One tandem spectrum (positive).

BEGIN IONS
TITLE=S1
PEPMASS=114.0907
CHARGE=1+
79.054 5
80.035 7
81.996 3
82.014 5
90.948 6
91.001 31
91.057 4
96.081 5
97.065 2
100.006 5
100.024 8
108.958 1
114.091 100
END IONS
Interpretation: Ion formula probably C6H12NO+. This spectrum alone may not be enough to confirm it. Observed at 15.5 min.
